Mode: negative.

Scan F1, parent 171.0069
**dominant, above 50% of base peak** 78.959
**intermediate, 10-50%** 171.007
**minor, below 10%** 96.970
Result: [M-H]- of C3H9O6P; best candidate, uncertain: Glycerol 3-phosphate, O=P(O)(O)OCC(O)CO. Retention 23.0 min. Collision energy 37.
Peaks:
  m/z 78.959 O3P- (loss of C3H8O3)
  m/z 96.970 H2O4P- (loss of C3H6O2)
  m/z 171.007 C3H8O6P- (precursor)
Candidates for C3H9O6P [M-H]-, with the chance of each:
  Glycerol 3-phosphate, O=P(O)(O)OCC(O)CO, p=53%
  Glycerol 2-phosphate, O=P(O)(O)OC(CO)CO, p=23%
  other, p=24%

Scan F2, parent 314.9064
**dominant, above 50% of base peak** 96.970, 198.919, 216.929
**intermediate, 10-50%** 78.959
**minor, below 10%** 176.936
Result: Reads as inorganic or metal-containing ion. Retention 22.9 min. Collision energy 37.

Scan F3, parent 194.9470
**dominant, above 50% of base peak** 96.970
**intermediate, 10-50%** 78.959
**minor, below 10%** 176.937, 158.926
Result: Reads as inorganic or metal-containing ion. Retention 22.9 min. Collision energy 37.

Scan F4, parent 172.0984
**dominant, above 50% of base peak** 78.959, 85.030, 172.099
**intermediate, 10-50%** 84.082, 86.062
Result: The ion is C8H14NO3-. Retention 22.9 min. Collision energy 37.
Peaks:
  m/z 84.082 C5H10N- (loss of C3H4O3)
  m/z 85.030 C4H5O2- (loss of C4H9NO)
  m/z 86.062 C4H8NO- (loss of C4H6O2)
  m/z 172.099 C8H14NO3- (precursor)

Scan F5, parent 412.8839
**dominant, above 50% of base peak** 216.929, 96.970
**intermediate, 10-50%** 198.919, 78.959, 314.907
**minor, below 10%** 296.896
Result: Reads as inorganic or metal-containing ion. Retention 22.9 min. Collision energy 37.

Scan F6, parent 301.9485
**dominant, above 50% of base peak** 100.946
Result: Reads as inorganic or metal-containing ion. Retention 22.9 min. Collision energy 37.

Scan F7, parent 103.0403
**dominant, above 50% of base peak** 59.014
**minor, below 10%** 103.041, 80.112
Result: The ion is C4H7O3-. This scan alone may not settle the call. Retention 22.9 min. Collision energy 37.
Peaks:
  m/z 59.014 C2H3O2- (loss of C2H4O)
  m/z 103.041 C4H7O3- (precursor)

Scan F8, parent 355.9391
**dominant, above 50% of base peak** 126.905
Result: Reads as inorganic or metal-containing ion. Retention 22.9 min. Collision energy 37.

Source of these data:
Species: Mus musculus
MS platform: Thermo Q Exactive Plus Orbitrap
Preparation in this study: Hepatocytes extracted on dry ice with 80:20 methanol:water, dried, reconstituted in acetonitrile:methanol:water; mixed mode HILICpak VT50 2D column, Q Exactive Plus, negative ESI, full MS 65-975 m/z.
Study design: Primary hepatocytes from GLS2 knockout and wild-type mice were compared after a glutamine-free period and 60 min of glutamine resupply. The aim was to find metabolite features altered by GLS2 loss and to test a retention time prediction model for identifying them.
Run details: time: 60 min after glutamine; material: primary hepatocytes; genotype: wild type; treatment: 5 mM glutamine resupply after glutamine-free medium
Study: GLS2KO vs WT mouse hepatocytes
Accession: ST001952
